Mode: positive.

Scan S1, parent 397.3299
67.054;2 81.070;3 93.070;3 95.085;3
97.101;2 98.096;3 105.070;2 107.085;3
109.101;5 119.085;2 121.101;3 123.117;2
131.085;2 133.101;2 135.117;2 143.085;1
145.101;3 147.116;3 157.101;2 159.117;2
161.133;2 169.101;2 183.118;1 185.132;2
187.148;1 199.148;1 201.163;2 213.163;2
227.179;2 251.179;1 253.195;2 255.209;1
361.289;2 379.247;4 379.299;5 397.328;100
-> By mass alone: 169.101 C13H13+, 161.133 C12H17+, 159.117 C12H15+, 147.116 C11H15+, 145.101 C11H13+, 143.085 C11H11+, 135.117 C10H15+, 133.101 C10H13+, 131.085 C10H11+, 123.117 C9H15+, 119.085 C9H11+, 109.101 C8H13+, 107.085 C8H11+, 105.070 C8H9+, 98.096 C6H12N+, 97.101 C7H13+, 95.085 C7H11+, 93.070 C7H9+, 81.070 C6H9+, 67.054 C5H7+. No confident formula. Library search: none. Elutes at 4.8 min.

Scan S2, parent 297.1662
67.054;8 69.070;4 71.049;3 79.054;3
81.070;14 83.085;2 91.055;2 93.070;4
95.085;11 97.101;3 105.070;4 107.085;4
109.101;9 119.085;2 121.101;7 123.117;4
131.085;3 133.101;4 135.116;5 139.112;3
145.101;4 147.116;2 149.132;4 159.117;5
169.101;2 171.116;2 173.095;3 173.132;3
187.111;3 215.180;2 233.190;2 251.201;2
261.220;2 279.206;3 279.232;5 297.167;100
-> Tentative composition C14H26NaO5+. This ion alone may not settle the call. Confidence 0.75. Elutes at 4.7 min.
Peak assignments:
  297.167: precursor
  187.111: C13H15O+
  173.132: C13H17+
  173.095: C12H13O+
  169.101: C13H13+
  159.117: C12H15+
  149.132: C11H17+
  147.116: C11H15+
  145.101: C11H13+
  139.112: C9H15O+
  135.116: C10H15+
  133.101: C10H13+
  131.085: C10H11+
  123.117: C9H15+
  119.085: C9H11+
  109.101: C8H13+
  107.085: C8H11+
  105.070: C8H9+
  97.101: C7H13+
  95.085: C7H11+
  93.070: C7H9+
  91.055: C7H7+
  83.085: C6H11+
  81.070: C6H9+
  79.054: C6H7+
  71.049: C4H7O+
  69.070: C5H9+
  67.054: C5H7+

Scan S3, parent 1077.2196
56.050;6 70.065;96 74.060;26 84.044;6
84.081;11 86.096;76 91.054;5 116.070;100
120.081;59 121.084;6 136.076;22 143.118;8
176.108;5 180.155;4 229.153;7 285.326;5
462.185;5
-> By mass alone: 143.118 C7H15N2O+, 136.076 C8H10NO+, 120.081 C8H10N+, 116.070 C5H10NO2+, 91.054 C7H7+, 86.096 C5H12N+, 84.081 C5H10N+, 84.044 C4H6NO+, 74.060 C3H8NO+, 70.065 C4H8N+. No confident formula. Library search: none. Elutes at 4.7 min.

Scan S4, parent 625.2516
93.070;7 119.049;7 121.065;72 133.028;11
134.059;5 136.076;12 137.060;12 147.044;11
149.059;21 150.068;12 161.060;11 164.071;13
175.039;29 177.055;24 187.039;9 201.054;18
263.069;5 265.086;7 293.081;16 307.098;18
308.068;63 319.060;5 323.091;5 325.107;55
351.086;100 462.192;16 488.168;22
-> [M+H]+ of C36H36N2O8; probably Grossamide or its isomer, COc1cc(C2Oc3c(OC)cc(C=CC(=O)NCCc4ccc(O)cc4)cc3C2C(=O)NCCc2ccc(O)cc2)ccc1O or a near isomer. Confidence 0.83. Elutes at 4.7 min.
Structure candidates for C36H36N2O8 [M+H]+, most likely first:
  Grossamide or its isomer, COc1cc(C2Oc3c(OC)cc(C=CC(=O)NCCc4ccc(O)cc4)cc3C2C(=O)NCCc2ccc(O)cc2)ccc1O 35%
  COc1cc(C=C(C(=O)NCCc2ccc(O)cc2)C(=Cc2ccc(O)c(OC)c2)C(=O)NCCc2ccc(O)cc2)ccc1O 5%
  COc1cc(O)cc(C2Oc3c(OC)cc(C=CC(=O)NCCc4ccc(O)cc4)cc3C2C(=O)NCCc2ccc(O)cc2)c1 3%
  something else 57%
Peak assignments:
  462.192: C27H28NO6+
  351.086: C20H15O6+
  325.107: C19H17O5+
  323.091: C19H15O5+
  319.060: C19H11O5+
  308.068: C18H12O5+•
  293.081: C18H13O4+
  265.086: C17H13O3+
  201.054: C12H9O3+
  187.039: C11H7O3+
  177.055: C10H9O3+
  175.039: C10H7O3+
  164.071: C9H10NO2+
  161.060: C10H9O2+
  150.068: C9H10O2+•
  149.059: C9H9O2+
  147.044: C9H7O2+
  137.060: C8H9O2+
  136.076: C8H10NO+
  134.059: C8H8NO+
  133.028: C8H5O2+
  121.065: C8H9O+
  119.049: C8H7O+
  93.070: C7H9+

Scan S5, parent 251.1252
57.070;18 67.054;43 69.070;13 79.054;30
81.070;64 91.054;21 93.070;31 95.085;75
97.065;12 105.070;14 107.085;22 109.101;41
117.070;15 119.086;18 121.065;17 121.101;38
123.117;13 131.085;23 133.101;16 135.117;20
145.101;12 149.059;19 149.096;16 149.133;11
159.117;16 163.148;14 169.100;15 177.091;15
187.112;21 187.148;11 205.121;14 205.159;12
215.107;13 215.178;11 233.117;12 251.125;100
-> Likely formula C12H20O4 ([M+Na]+, ion C12H20NaO4+). This scan alone may not settle the call. Confidence 0.84. Elutes at 4.8 min.
Peak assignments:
  251.125: precursor
  177.091: C11H13O2+
  159.117: C12H15+
  149.133: C11H17+
  149.096: C10H13O+
  149.059: C9H9O2+
  145.101: C11H13+
  135.117: C10H15+
  133.101: C10H13+
  131.085: C10H11+
  123.117: C9H15+
  121.065: C8H9O+
  119.086: C9H11+
  117.070: C9H9+
  109.101: C8H13+
  107.085: C8H11+
  105.070: C8H9+
  97.065: C6H9O+
  95.085: C7H11+
  93.070: C7H9+
  91.054: C7H7+
  81.070: C6H9+
  79.054: C6H7+
  69.070: C5H9+
  67.054: C5H7+
  57.070: C4H9+

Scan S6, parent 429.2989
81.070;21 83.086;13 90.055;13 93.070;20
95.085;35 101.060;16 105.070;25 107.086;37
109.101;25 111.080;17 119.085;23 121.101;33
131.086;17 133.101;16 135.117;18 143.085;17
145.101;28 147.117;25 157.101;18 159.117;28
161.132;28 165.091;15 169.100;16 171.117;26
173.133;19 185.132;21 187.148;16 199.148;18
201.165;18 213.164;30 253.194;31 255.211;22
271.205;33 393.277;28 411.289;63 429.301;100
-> Tentative composition C27H41O4+. Class: Steroids and steroid derivatives. Confidence 0.84. Elutes at 4.8 min.
Peak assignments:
  429.301: precursor
  411.289: C27H39O3+
  271.205: C19H27O+
  255.211: C19H27+
  213.164: C16H21+
  201.165: C15H21+
  199.148: C15H19+
  187.148: C14H19+
  185.132: C14H17+
  173.133: C13H17+
  171.117: C13H15+
  169.100: C13H13+
  165.091: C10H13O2+
  161.132: C12H17+
  159.117: C12H15+
  157.101: C12H13+
  147.117: C11H15+
  145.101: C11H13+
  143.085: C11H11+
  135.117: C10H15+
  133.101: C10H13+
  131.086: C10H11+
  119.085: C9H11+
  111.080: C7H11O+
  109.101: C8H13+
  107.086: C8H11+
  105.070: C8H9+
  101.060: C5H9O2+
  95.085: C7H11+
  93.070: C7H9+
  83.086: C6H11+
  81.070: C6H9+

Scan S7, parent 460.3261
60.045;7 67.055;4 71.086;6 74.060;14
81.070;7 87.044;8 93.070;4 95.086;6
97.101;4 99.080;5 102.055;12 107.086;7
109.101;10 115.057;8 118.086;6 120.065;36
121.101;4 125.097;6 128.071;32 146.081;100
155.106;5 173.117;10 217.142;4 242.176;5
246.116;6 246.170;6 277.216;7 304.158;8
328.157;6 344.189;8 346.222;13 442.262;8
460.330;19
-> Tentative composition C24H46NO7+. This ion alone may not settle the call. Confidence 0.65. Elutes at 4.8 min.
Peak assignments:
  460.330: precursor
  346.222: C17H32NO6+
  246.170: C12H24NO4+
  242.176: C13H24NO3+
  173.117: C9H17O3+
  155.106: C9H15O2+
  146.081: C6H12NO3+
  128.071: C6H10NO2+
  125.097: C8H13O+
  120.065: C4H10NO3+
  118.086: C5H12NO2+
  109.101: C8H13+
  107.086: C8H11+
  102.055: C4H8NO2+
  99.080: C6H11O+
  97.101: C7H13+
  95.086: C7H11+
  93.070: C7H9+
  87.044: C4H7O2+
  81.070: C6H9+
  74.060: C3H8NO+
  71.086: C5H11+
  67.055: C5H7+
  60.045: C2H6NO+

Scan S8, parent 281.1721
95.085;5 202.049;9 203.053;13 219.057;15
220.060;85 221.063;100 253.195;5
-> Ion formula C14H26NaO4+; adduct and structure open. This scan alone may not settle the call. Elutes at 4.8 min.

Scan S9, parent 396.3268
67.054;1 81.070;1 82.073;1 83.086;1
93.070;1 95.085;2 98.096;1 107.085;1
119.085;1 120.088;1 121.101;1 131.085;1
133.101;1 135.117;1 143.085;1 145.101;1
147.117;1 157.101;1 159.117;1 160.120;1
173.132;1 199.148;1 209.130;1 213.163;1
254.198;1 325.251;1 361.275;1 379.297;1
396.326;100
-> Tentative composition C27H42NO+. This ion alone may not settle the call. Confidence 0.63. Elutes at 4.7 min.
Peak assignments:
  396.326: precursor
  213.163: C16H21+
  199.148: C15H19+
  173.132: C13H17+
  159.117: C12H15+
  157.101: C12H13+
  147.117: C11H15+
  145.101: C11H13+
  143.085: C11H11+
  135.117: C10H15+
  133.101: C10H13+
  131.085: C10H11+
  119.085: C9H11+
  107.085: C8H11+
  98.096: C6H12N+
  95.085: C7H11+
  93.070: C7H9+
  83.086: C6H11+
  81.070: C6H9+
  67.054: C5H7+

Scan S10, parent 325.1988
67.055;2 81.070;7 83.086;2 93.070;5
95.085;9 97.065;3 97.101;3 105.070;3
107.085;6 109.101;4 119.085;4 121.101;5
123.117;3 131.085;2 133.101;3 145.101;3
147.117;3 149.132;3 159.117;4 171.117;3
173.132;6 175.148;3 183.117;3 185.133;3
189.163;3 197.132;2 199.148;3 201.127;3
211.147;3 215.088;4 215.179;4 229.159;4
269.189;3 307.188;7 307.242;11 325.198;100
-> Losses from the precursor: H2O to 307.188. By mass alone: 173.132 C13H17+, 171.117 C13H15+, 159.117 C12H15+, 149.132 C11H17+, 147.117 C11H15+, 145.101 C11H13+, 133.101 C10H13+, 131.085 C10H11+, 123.117 C9H15+, 119.085 C9H11+, 109.101 C8H13+, 107.085 C8H11+, 105.070 C8H9+, 97.101 C7H13+, 97.065 C6H9O+, 95.085 C7H11+, 93.070 C7H9+, 83.086 C6H11+, 81.070 C6H9+, 67.055 C5H7+. No confident formula. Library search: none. Elutes at 4.8 min.

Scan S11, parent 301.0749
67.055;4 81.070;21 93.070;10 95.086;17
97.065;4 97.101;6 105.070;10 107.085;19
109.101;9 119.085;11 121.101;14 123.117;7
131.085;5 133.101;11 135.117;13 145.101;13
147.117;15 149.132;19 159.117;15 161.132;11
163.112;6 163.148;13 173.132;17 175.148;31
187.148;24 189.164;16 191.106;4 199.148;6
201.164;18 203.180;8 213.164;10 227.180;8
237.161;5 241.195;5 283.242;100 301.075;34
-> Tentative composition C18H15NaOP+. This ion alone may not settle the call. Elutes at 4.8 min.

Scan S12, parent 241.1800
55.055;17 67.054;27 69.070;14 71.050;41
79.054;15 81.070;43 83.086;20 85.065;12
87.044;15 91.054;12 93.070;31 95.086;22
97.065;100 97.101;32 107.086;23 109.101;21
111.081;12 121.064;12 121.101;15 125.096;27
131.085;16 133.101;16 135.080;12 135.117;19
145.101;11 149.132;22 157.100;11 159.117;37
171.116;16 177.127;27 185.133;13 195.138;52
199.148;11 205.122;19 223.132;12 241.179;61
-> A weak lead: FA 12:2;O ethyl ester, C14H24O3, [M+H]+. Confidence 0.55. Elutes at 4.7 min.
Peak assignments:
  241.179: precursor
  195.138: C12H19O2+
  177.127: C12H17O+
  171.116: C13H15+
  159.117: C12H15+
  157.100: C12H13+
  149.132: C11H17+
  145.101: C11H13+
  135.117: C10H15+
  131.085: C10H11+
  125.096: C8H13O+
  121.064: C8H9O+
  111.081: C7H11O+
  109.101: C8H13+
  107.086: C8H11+
  97.101: C7H13+
  97.065: C6H9O+
  95.086: C7H11+
  93.070: C7H9+
  91.054: C7H7+
  87.044: C4H7O2+
  85.065: C5H9O+
  83.086: C6H11+
  81.070: C6H9+
  79.054: C6H7+
  71.050: C4H7O+
  69.070: C5H9+
  67.054: C5H7+
  55.055: C4H7+

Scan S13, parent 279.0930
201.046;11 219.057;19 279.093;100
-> Ion formula C18H16OP+; adduct and structure open. Elutes at 4.8 min.

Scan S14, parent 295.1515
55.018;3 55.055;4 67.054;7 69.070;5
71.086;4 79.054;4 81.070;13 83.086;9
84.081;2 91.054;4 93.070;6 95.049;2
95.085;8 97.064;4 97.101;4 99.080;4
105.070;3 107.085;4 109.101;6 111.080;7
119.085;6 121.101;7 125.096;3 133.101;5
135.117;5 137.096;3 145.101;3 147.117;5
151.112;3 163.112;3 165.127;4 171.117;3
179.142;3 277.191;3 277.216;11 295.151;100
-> By mass alone: 171.117 C13H15+, 165.127 C11H17O+, 151.112 C10H15O+, 145.101 C11H13+, 137.096 C9H13O+, 135.117 C10H15+, 133.101 C10H13+, 125.096 C8H13O+, 119.085 C9H11+, 111.080 C7H11O+, 109.101 C8H13+, 107.085 C8H11+, 105.070 C8H9+, 99.080 C6H11O+, 97.101 C7H13+, 97.064 C6H9O+, 95.085 C7H11+, 95.049 C6H7O+, 93.070 C7H9+, 91.054 C7H7+, 84.081 C5H10N+, 83.086 C6H11+, 81.070 C6H9+, 79.054 C6H7+, 71.086 C5H11+, 69.070 C5H9+, 67.054 C5H7+, 55.055 C4H7+, 55.018 C3H3O+. No confident formula. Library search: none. Elutes at 4.8 min.

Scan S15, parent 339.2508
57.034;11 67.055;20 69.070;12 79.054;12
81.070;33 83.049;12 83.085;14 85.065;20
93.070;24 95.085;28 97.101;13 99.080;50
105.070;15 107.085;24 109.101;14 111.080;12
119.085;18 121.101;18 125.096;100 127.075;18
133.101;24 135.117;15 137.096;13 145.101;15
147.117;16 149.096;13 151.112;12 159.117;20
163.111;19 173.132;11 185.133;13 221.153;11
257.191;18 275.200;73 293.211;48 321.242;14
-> By mass alone: 163.111 C11H15O+, 137.096 C9H13O+, 135.117 C10H15+, 133.101 C10H13+, 127.075 C7H11O2+, 125.096 C8H13O+, 119.085 C9H11+, 111.080 C7H11O+, 109.101 C8H13+, 107.085 C8H11+, 105.070 C8H9+, 99.080 C6H11O+, 97.101 C7H13+, 95.085 C7H11+, 93.070 C7H9+, 85.065 C5H9O+, 83.085 C6H11+, 83.049 C5H7O+, 81.070 C6H9+, 79.054 C6H7+, 69.070 C5H9+, 67.055 C5H7+, 57.034 C3H5O+. No confident formula. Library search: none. Elutes at 4.7 min.

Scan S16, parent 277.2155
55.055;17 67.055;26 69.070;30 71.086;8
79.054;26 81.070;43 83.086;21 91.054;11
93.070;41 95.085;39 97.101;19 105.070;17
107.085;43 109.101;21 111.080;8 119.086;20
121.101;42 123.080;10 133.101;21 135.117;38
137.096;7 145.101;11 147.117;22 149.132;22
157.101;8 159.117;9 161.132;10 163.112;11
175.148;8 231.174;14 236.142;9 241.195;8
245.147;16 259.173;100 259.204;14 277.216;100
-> Ion formula C18H29O2+; adduct and structure open. Confidence 1.00. Elutes at 4.8 min.
Peak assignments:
  277.216: precursor
  241.195: C18H25+
  231.174: C16H23O+
  175.148: C13H19+
  163.112: C11H15O+
  161.132: C12H17+
  159.117: C12H15+
  149.132: C11H17+
  147.117: C11H15+
  145.101: C11H13+
  137.096: C9H13O+
  135.117: C10H15+
  133.101: C10H13+
  123.080: C8H11O+
  119.086: C9H11+
  111.080: C7H11O+
  109.101: C8H13+
  107.085: C8H11+
  105.070: C8H9+
  97.101: C7H13+
  95.085: C7H11+
  93.070: C7H9+
  91.054: C7H7+
  83.086: C6H11+
  81.070: C6H9+
  79.054: C6H7+
  71.086: C5H11+
  69.070: C5H9+
  67.055: C5H7+
  55.055: C4H7+

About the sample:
Source given for the study: environmental samples
Acquired on: Q Exactive
Sample: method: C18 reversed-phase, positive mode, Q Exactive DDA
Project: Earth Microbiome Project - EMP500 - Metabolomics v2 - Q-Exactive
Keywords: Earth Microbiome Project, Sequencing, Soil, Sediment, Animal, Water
